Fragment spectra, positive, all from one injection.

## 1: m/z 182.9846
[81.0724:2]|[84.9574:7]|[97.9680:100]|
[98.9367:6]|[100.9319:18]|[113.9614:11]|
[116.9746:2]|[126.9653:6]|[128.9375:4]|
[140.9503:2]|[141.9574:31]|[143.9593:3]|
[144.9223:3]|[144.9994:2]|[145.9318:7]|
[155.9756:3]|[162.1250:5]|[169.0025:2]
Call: Reads as inorganic or metal-containing ion. Observed at 13.9 min.

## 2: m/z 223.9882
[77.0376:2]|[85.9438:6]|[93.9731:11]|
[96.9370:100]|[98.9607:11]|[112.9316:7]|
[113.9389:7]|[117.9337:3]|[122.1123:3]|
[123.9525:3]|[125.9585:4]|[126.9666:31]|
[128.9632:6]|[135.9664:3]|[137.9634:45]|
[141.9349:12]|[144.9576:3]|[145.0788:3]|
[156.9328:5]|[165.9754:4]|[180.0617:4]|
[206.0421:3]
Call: Reads as inorganic or metal-containing ion. Observed at 12.6 min.

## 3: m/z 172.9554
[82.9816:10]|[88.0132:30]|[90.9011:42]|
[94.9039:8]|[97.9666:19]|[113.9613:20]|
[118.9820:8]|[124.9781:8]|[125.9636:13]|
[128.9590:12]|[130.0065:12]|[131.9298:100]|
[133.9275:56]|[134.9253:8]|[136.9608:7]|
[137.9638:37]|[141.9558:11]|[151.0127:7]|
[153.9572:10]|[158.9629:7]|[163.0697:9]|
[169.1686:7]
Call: Reads as inorganic or metal-containing ion. A better scan would help confirm this. Observed at 13.3 min.

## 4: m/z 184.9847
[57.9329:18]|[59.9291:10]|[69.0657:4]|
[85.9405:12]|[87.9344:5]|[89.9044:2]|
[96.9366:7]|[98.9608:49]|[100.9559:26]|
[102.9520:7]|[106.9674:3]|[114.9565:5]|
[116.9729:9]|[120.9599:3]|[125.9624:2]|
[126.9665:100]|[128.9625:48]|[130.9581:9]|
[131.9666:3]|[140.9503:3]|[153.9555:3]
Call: Reads as inorganic or metal-containing ion. Observed at 12.7 min.

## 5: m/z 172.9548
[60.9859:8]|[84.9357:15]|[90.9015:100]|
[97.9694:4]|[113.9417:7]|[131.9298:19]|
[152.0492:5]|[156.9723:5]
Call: Reads as inorganic or metal-containing ion. Observed at 13.2 min.

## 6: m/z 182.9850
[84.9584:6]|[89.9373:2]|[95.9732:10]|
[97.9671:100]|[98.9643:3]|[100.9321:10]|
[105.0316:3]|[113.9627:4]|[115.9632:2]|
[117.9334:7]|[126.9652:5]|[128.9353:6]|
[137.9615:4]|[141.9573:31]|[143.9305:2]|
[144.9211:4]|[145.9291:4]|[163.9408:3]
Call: Reads as inorganic or metal-containing ion. Observed at 13.8 min.

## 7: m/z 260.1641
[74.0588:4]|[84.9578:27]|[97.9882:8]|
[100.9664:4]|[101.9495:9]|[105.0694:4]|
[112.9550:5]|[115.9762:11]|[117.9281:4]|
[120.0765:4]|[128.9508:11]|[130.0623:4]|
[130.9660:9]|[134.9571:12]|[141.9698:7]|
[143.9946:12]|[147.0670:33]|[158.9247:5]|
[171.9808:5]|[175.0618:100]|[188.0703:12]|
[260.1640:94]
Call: Tentatively 2-heptyl-3-hydroxy-4(1H)-Quinolone, CCCCCCCc1nc2ccccc2c(O)c1O or a related isomer (C16H21NO2, [M+H]+). Observed at 13.2 min.
Ranked candidates for C16H21NO2 [M+H]+: 43% 2-heptyl-3-hydroxy-4(1H)-Quinolone, CCCCCCCc1nc2ccccc2c(O)c1O | 57% none of these

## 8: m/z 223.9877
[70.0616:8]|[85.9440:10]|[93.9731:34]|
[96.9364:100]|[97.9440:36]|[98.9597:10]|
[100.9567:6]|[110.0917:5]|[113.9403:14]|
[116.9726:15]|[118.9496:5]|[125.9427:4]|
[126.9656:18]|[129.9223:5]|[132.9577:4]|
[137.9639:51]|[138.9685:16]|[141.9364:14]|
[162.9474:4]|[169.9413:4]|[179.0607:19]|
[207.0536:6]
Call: Reads as inorganic or metal-containing ion. Observed at 12.6 min.

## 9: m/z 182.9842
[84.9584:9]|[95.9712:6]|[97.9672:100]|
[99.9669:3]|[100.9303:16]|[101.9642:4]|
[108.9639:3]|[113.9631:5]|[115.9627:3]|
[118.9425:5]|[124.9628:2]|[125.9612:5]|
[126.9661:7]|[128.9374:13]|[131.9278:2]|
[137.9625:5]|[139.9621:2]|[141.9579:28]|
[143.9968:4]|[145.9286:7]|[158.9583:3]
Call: Reads as inorganic or metal-containing ion. Observed at 13.4 min.

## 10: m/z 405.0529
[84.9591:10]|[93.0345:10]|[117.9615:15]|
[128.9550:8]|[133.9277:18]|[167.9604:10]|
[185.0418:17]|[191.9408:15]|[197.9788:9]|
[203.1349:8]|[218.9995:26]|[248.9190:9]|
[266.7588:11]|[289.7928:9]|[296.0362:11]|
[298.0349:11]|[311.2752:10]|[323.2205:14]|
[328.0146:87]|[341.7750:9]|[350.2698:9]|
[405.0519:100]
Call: Best ion formula, uncertain: C24H18ClS2+. A better scan would help confirm this. Observed at 12.8 min.

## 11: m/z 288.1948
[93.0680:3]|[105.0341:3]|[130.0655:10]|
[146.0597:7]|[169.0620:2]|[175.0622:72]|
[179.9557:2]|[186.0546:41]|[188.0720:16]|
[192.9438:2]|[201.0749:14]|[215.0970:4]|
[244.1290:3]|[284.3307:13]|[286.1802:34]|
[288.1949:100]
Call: Composition C18H26NO2+; not identified further. Observed at 12.6 min.

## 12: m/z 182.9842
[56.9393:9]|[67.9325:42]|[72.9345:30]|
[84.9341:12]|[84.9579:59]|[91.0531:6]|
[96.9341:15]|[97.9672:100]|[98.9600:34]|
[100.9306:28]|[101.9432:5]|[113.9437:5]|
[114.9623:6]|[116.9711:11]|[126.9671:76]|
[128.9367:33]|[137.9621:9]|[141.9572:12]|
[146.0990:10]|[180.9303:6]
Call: Reads as inorganic or metal-containing ion. Observed at 13.1 min.

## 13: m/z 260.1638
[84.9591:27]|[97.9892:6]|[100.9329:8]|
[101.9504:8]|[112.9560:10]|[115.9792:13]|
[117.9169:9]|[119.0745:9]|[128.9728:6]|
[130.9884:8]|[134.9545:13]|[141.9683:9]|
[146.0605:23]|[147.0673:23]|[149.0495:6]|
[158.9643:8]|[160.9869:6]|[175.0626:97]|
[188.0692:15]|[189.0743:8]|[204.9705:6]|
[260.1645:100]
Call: Tentatively 2-heptyl-3-hydroxy-4(1H)-Quinolone, CCCCCCCc1nc2ccccc2c(O)c1O or a related isomer (C16H21NO2, [M+H]+). Likely class: Quinolines and derivatives. Observed at 13.3 min.
Ranked candidates for C16H21NO2 [M+H]+: 42% 2-heptyl-3-hydroxy-4(1H)-Quinolone, CCCCCCCc1nc2ccccc2c(O)c1O | 58% none of these

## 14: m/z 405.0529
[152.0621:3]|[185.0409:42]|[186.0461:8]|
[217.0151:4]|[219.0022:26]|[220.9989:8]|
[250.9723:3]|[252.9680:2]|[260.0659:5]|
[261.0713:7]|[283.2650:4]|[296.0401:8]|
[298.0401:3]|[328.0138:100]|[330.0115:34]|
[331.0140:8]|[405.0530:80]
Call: Ion C24H18ClS2+, likely [M]+ of C24H18ClS2; structure open. Observed at 12.5 min.
Ranked candidates for C24H18ClS2 [M]+: 18% Clc1ccc(Sc2ccc([S+](c3ccccc3)c3ccccc3)cc2)cc1 (in silico) | 8% (4-chlorophenyl)-phenyl-(4-phenylsulfanylphenyl)sulfanium, Clc1ccc([S+](c2ccccc2)c2ccc(Sc3ccccc3)cc2)cc1 | 74% none of these

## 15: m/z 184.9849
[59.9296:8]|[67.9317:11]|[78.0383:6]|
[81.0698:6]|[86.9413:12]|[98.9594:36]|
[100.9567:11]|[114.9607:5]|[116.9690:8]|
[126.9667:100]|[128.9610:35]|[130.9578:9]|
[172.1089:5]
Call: Reads as inorganic or metal-containing ion. Observed at 12.7 min.

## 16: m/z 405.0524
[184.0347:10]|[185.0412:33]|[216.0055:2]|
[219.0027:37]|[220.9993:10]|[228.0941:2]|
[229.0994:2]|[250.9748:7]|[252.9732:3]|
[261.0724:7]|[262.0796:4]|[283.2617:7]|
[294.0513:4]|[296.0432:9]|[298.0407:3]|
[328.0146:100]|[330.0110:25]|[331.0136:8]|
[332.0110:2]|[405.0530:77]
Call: Ion C24H18ClS2+, likely [M]+ of C24H18ClS2; structure open. Observed at 12.5 min.
Ranked candidates for C24H18ClS2 [M]+: 18% Clc1ccc(Sc2ccc([S+](c3ccccc3)c3ccccc3)cc2)cc1 (in silico) | 8% (4-chlorophenyl)-phenyl-(4-phenylsulfanylphenyl)sulfanium, Clc1ccc([S+](c2ccccc2)c2ccc(Sc3ccccc3)cc2)cc1 | 74% none of these

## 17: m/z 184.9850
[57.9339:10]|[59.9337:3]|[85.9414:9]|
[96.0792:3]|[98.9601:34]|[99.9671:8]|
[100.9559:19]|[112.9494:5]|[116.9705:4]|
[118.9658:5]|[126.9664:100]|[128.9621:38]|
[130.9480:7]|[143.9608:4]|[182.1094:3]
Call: Reads as inorganic or metal-containing ion. Observed at 12.7 min.

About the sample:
Instrument: impact
Preparation in this study: Cultures extracted with 1:1 ethyl acetate/methanol, dried, resuspended in methanol with glycocholic acid, diluted 10-fold. Bruker Maxis II qTOF, Agilent UPLC, Kinetex C18, 9 min water-acetonitrile gradient with 0.1% formic acid, positive mode data-dependent MS/MS.
Run type: standard
Material: Pseudomonas aeruginosa secondary metabolite standards (PA mix)
Project: Porcine Gastric Mucin Impacts Pseudomonas aeruginosa Chemotype
